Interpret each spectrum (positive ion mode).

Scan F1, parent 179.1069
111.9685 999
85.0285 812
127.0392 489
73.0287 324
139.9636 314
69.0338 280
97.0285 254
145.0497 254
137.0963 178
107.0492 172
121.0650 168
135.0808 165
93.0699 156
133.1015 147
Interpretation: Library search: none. No confident formula. Precursor loses C2H2O to 137.0963, CH2O2 to 133.1015. Low-mass fragments fit 137.0963 C9H13O+, 135.0808 C9H11O+, 133.1015 C10H13+, 121.0650 C8H9O+, 107.0492 C7H7O+, 97.0285 C5H5O2+, 93.0699 C7H9+, 85.0285 C4H5O2+, 73.0287 C3H5O2+, 69.0338 C4H5O+. tR 1.8 min.

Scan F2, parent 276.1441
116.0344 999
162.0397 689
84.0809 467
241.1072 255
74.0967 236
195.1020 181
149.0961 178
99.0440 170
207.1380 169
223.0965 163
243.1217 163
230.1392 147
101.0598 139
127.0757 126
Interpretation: Ion formula probably C12H22NO6+. A better scan would help confirm this. tR 1.8 min.
Peaks: 241.1072 = C12H17O5+ | 230.1392 = C11H20NO4+ | 223.0965 = C12H15O4+ | 195.1020 = C11H15O3+ | 162.0397 = C5H8NO5+ | 149.0961 = C10H13O+ | 127.0757 = C7H11O2+ | 116.0344 = C4H6NO3+ | 101.0598 = C5H9O2+ | 99.0440 = C5H7O2+ | 84.0809 = C5H10N+ | 74.0967 = C4H12N+

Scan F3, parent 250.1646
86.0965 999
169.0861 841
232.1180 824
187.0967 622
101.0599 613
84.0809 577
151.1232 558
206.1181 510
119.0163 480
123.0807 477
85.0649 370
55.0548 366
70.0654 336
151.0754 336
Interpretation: Ion formula probably C11H24NO5+. This ion alone may not settle the call. tR 1.8 min.
Peaks: 187.0967 = C9H15O4+ | 169.0861 = C9H13O3+ | 151.0754 = C9H11O2+ | 123.0807 = C8H11O+ | 101.0599 = C5H9O2+ | 86.0965 = C5H12N+ | 85.0649 = C5H9O+ | 84.0809 = C5H10N+ | 70.0654 = C4H8N+ | 55.0548 = C4H7+

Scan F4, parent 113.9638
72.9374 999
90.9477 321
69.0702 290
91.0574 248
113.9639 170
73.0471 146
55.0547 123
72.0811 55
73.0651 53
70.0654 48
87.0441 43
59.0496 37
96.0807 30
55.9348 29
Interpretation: Reads as iron adduct ion (FeC2H4NO+). tR 1.8 min.

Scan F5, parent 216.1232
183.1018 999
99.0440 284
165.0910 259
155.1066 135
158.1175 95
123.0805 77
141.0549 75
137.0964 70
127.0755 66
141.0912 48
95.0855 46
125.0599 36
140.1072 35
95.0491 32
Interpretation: Ion formula probably C10H18NO4+. A better scan would help confirm this. tR 1.8 min.

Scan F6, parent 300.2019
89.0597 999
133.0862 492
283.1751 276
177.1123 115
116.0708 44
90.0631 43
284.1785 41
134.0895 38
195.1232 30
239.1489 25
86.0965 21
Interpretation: [M+NH4]+ of C12H26O7, probably Hexaethylene glycol, OCCOCCOCCOCCOCCOCCO. Likely class: Organooxygen compounds. tR 1.9 min.
Possible structures for C12H26O7 [M+NH4]+ (probability): Hexaethylene glycol, OCCOCCOCCOCCOCCOCCO 71% | none of these 29%
Peaks: 283.1751 = C12H27O7+ | 133.0862 = C6H13O3+ | 89.0597 = C4H9O2+

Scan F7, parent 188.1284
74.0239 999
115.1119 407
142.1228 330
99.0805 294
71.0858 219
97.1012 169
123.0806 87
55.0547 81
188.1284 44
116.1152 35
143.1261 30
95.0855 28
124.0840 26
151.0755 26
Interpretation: [M+H]+ of C9H17NO3, probably 2-amino-4-oxononanoic acid, CCCCCC(=O)CC(N)C(=O)O. tR 1.8 min.
Possible structures for C9H17NO3 [M+H]+ (probability): 2-amino-4-oxononanoic acid, CCCCCC(=O)CC(N)C(=O)O 70% | none of these 30%
Peaks: 188.1284 = C9H18NO3+ (precursor) | 142.1228 = C8H16NO+ | 123.0806 = C8H11O+ | 115.1119 = C7H15O+ | 99.0805 = C6H11O+ | 97.1012 = C7H13+ | 74.0239 = C2H4NO2+ | 71.0858 = C5H11+ | 55.0547 = C4H7+

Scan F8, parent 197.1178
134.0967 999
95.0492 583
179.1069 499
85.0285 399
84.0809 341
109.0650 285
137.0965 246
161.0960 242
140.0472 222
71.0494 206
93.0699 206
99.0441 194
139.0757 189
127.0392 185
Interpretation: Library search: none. No confident formula. Precursor loses H2O to 179.1069, 2 H2O to 161.0960, C2H4O2 to 137.0965. Low-mass fragments fit 139.0757 C8H11O2+, 137.0965 C9H13O+, 134.0967 C9H12N+, 127.0392 C6H7O3+, 109.0650 C7H9O+, 99.0441 C5H7O2+, 95.0492 C6H7O+, 93.0699 C7H9+, 85.0285 C4H5O2+, 71.0494 C4H7O+. tR 1.9 min.

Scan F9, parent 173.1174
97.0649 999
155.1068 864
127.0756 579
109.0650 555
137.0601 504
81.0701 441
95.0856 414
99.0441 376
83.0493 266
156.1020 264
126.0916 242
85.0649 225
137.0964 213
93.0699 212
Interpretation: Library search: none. No confident formula. Precursor loses H2O to 155.1068, 2 H2O to 137.0964, C2H6O to 127.0756. Low-mass fragments fit 155.1068 C9H15O2+, 127.0756 C7H11O2+, 126.0916 C7H12NO+, 99.0441 C5H7O2+, 97.0649 C6H9O+, 95.0856 C7H11+, 85.0649 C5H9O+, 83.0493 C5H7O+, 81.0701 C6H9+. tR 1.6 min.

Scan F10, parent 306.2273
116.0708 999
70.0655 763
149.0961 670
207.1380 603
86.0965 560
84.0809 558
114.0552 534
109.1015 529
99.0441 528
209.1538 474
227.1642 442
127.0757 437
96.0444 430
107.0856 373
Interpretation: Composition C15H32NO5+; not identified further. A better scan would help confirm this. tR 1.8 min.
Peaks: 227.1642 = C13H23O3+ | 209.1538 = C13H21O2+ | 207.1380 = C13H19O2+ | 149.0961 = C10H13O+ | 127.0757 = C7H11O2+ | 109.1015 = C8H13+ | 107.0856 = C8H11+ | 99.0441 = C5H7O2+

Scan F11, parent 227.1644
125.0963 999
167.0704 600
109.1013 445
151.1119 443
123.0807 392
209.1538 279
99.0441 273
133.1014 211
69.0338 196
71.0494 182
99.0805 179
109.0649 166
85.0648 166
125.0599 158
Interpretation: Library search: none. No confident formula. Precursor loses H2O to 209.1538. Low-mass fragments fit 151.1119 C10H15O+, 125.0963 C8H13O+, 125.0599 C7H9O2+, 123.0807 C8H11O+, 109.1013 C8H13+, 109.0649 C7H9O+, 99.0805 C6H11O+, 99.0441 C5H7O2+, 85.0648 C5H9O+, 71.0494 C4H7O+, 69.0338 C4H5O+. tR 1.9 min.

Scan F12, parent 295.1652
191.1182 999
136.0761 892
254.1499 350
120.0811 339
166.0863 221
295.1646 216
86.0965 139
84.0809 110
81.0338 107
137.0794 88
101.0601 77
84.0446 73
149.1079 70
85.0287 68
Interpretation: [M+H]+ of C15H22N2O4; probably H-Tyr-Leu-OH, CC(C)CC(NC(=O)C(N)Cc1ccc(O)cc1)C(=O)O or a near isomer. tR 1.7 min.
Peaks: 295.1646 = C15H23N2O4+ (precursor) | 191.1182 = C11H15N2O+ | 166.0863 = C9H12NO2+ | 149.1079 = C9H13N2+ | 136.0761 = C8H10NO+ | 120.0811 = C8H10N+ | 101.0601 = C5H9O2+ | 86.0965 = C5H12N+ | 85.0287 = C4H5O2+ | 84.0809 = C5H10N+ | 84.0446 = C4H6NO+ | 81.0338 = C5H5O+

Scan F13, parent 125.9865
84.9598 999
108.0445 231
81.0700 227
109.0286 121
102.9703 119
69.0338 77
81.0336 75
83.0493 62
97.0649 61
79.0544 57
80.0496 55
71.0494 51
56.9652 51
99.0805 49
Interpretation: Reads as calcium adduct ion (CaC3H4NO2+). tR 1.8 min.

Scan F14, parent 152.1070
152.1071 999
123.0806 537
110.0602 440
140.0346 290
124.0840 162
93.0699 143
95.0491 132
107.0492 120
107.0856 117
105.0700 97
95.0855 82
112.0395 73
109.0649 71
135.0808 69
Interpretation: Ion C9H14NO+, likely [M+H]+ of C9H13NO; structure open. tR 1.8 min.
Peaks: 152.1071 = C9H14NO+ (precursor) | 135.0808 = C9H11O+ | 123.0806 = C8H11O+ | 110.0602 = C6H8NO+ | 109.0649 = C7H9O+ | 107.0856 = C8H11+ | 107.0492 = C7H7O+ | 105.0700 = C8H9+ | 95.0855 = C7H11+ | 95.0491 = C6H7O+ | 93.0699 = C7H9+

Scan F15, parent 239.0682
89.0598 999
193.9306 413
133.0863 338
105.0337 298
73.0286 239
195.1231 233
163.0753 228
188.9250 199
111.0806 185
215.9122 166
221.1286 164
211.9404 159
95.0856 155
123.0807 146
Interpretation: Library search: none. No confident formula. Low-mass fragments fit 133.0863 C6H13O3+, 111.0806 C7H11O+, 95.0856 C7H11+, 89.0598 C4H9O2+, 73.0286 C3H5O2+. tR 1.6 min.

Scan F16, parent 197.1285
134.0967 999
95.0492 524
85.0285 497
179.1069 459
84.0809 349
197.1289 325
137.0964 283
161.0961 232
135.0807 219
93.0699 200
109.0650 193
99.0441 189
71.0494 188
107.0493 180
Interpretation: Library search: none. Formula candidates: C10H17N2O2+ 0.82. Assuming C10H17N2O2+: fragments: 137.0964 C9H13O+, 135.0807 C9H11O+, 134.0967 C9H12N+, 109.0650 C7H9O+, 107.0493 C7H7O+, 99.0441 C5H7O2+, 95.0492 C6H7O+, 93.0699 C7H9+, 85.0285 C4H5O2+, 84.0809 C5H10N+, 71.0494 C4H7O+. tR 1.9 min.

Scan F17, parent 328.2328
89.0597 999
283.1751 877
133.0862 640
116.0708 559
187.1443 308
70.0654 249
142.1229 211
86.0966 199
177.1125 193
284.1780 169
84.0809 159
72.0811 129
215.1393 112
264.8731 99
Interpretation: Ion formula probably C14H34NO7+. tR 1.8 min.
Peaks: 283.1751 = C12H27O7+ | 177.1125 = C8H17O4+ | 133.0862 = C6H13O3+ | 89.0597 = C4H9O2+

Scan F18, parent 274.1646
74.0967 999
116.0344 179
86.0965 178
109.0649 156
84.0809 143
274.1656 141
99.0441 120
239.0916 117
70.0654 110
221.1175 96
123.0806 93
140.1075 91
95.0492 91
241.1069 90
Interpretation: Ion formula probably C13H24NO5+. A better scan would help confirm this. tR 1.9 min.
Peaks: 274.1656 = C13H24NO5+ (precursor) | 221.1175 = C13H17O3+ | 140.1075 = C8H14NO+ | 123.0806 = C8H11O+ | 116.0344 = C4H6NO3+ | 109.0649 = C7H9O+ | 99.0441 = C5H7O2+ | 95.0492 = C6H7O+ | 86.0965 = C5H12N+ | 84.0809 = C5H10N+ | 74.0967 = C4H12N+ | 70.0654 = C4H8N+

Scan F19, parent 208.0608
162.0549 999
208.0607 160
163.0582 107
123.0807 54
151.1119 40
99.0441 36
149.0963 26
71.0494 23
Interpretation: Ion C10H10NO4+, likely [M+H]+ of C10H9NO4; structure open. A better scan would help confirm this. tR 1.9 min.
Peaks: 208.0607 = C10H10NO4+ (precursor) | 162.0549 = C9H8NO2+

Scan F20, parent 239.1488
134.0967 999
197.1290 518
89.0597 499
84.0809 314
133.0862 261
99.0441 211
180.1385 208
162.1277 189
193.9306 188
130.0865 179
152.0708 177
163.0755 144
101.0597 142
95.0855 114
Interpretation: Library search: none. No confident formula. Low-mass fragments fit 152.0708 C8H10NO2+, 134.0967 C9H12N+, 133.0862 C6H13O3+, 130.0865 C6H12NO2+, 89.0597 C4H9O2+, 84.0809 C5H10N+. tR 1.8 min.

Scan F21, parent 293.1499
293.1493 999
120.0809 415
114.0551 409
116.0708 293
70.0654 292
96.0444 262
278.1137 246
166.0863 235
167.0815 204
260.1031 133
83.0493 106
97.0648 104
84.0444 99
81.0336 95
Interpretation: Ion formula probably C15H21N2O4+. A better scan would help confirm this. tR 1.8 min.
Peaks: 293.1493 = C15H21N2O4+ (precursor) | 167.0815 = C8H11N2O2+ | 166.0863 = C9H12NO2+ | 120.0809 = C8H10N+ | 116.0708 = C5H10NO2+ | 114.0551 = C5H8NO2+ | 97.0648 = C6H9O+ | 96.0444 = C5H6NO+ | 84.0444 = C4H6NO+ | 83.0493 = C5H7O+ | 81.0336 = C5H5O+ | 70.0654 = C4H8N+

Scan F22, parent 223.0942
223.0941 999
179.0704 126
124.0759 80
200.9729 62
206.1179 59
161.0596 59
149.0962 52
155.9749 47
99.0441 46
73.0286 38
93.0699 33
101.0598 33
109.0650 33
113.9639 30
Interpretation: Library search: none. No confident formula. Low-mass fragments fit 109.0650 C7H9O+, 101.0598 C5H9O2+, 99.0441 C5H7O2+, 93.0699 C7H9+, 73.0286 C3H5O2+. tR 1.8 min.

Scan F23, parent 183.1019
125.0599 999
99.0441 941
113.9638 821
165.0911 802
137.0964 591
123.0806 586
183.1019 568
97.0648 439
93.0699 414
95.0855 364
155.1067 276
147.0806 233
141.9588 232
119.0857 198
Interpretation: Ion C10H15O3+, likely [M+H]+ of C10H14O3; structure open. tR 1.9 min.
Peaks: 183.1019 = C10H15O3+ (precursor) | 165.0911 = C10H13O2+ | 155.1067 = C9H15O2+ | 147.0806 = C10H11O+ | 137.0964 = C9H13O+ | 125.0599 = C7H9O2+ | 123.0806 = C8H11O+ | 119.0857 = C9H11+ | 99.0441 = C5H7O2+ | 97.0648 = C6H9O+ | 95.0855 = C7H11+ | 93.0699 = C7H9+

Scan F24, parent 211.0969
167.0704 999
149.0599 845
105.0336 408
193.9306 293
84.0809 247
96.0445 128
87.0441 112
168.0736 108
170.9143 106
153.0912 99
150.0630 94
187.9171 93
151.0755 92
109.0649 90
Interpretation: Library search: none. No confident formula. Low-mass fragments fit 153.0912 C9H13O2+, 109.0649 C7H9O+, 87.0441 C4H7O2+. tR 1.8 min.

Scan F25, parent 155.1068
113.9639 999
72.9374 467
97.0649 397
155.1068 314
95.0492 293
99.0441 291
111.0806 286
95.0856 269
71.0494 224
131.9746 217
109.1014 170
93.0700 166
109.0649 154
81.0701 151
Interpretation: Composition C9H15O2+; not identified further. Possibly formed in the source. tR 1.9 min.
Peaks: 155.1068 = C9H15O2+ (precursor) | 111.0806 = C7H11O+ | 109.1014 = C8H13+ | 109.0649 = C7H9O+ | 99.0441 = C5H7O2+ | 97.0649 = C6H9O+ | 95.0856 = C7H11+ | 95.0492 = C6H7O+ | 93.0700 = C7H9+ | 81.0701 = C6H9+ | 71.0494 = C4H7O+

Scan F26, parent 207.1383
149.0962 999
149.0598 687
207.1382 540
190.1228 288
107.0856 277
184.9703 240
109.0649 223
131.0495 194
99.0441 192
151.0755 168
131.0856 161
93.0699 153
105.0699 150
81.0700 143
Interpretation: Ion C13H19O2+, likely [M+H]+ of C13H18O2; structure open. tR 1.7 min.
Peaks: 207.1382 = C13H19O2+ (precursor) | 151.0755 = C9H11O2+ | 149.0962 = C10H13O+ | 149.0598 = C9H9O2+ | 131.0856 = C10H11+ | 109.0649 = C7H9O+ | 107.0856 = C8H11+ | 105.0699 = C8H9+ | 99.0441 = C5H7O2+ | 93.0699 = C7H9+ | 81.0700 = C6H9+

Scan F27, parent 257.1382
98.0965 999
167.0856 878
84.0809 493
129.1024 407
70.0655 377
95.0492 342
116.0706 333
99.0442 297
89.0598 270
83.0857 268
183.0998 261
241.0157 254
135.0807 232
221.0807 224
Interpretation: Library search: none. No confident formula. Low-mass fragments fit 135.0807 C9H11O+, 129.1024 C6H13N2O+, 99.0442 C5H7O2+, 98.0965 C6H12N+, 95.0492 C6H7O+, 89.0598 C4H9O2+, 84.0809 C5H10N+, 83.0857 C6H11+, 70.0655 C4H8N+. tR 1.7 min.

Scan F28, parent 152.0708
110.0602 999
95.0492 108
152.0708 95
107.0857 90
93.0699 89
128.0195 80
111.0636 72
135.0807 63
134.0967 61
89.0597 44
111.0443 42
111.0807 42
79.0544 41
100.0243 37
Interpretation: [M+H]+ of C8H9NO2, probably Acetaminophen, CC(=O)Nc1ccc(O)cc1. tR 1.7 min.
Possible structures for C8H9NO2 [M+H]+ (probability): Acetaminophen, CC(=O)Nc1ccc(O)cc1 90% | none of these 10%
Peaks: 152.0708 = C8H10NO2+ (precursor) | 111.0443 = C6H7O2+ | 110.0602 = C6H8NO+ | 95.0492 = C6H7O+ | 93.0699 = C7H9+ | 79.0544 = C6H7+

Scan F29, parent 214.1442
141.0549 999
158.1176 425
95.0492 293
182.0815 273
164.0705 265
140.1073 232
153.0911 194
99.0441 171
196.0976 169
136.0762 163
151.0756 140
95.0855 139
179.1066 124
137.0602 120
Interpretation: Ion formula probably C11H20NO3+. tR 1.9 min.
Peaks: 179.1066 = C11H15O2+ | 158.1176 = C8H16NO2+ | 153.0911 = C9H13O2+ | 151.0756 = C9H11O2+ | 141.0549 = C7H9O3+ | 137.0602 = C8H9O2+ | 99.0441 = C5H7O2+ | 95.0855 = C7H11+ | 95.0492 = C6H7O+

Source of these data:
Sample origin: Homo sapiens
MS platform: Q Exactive
Study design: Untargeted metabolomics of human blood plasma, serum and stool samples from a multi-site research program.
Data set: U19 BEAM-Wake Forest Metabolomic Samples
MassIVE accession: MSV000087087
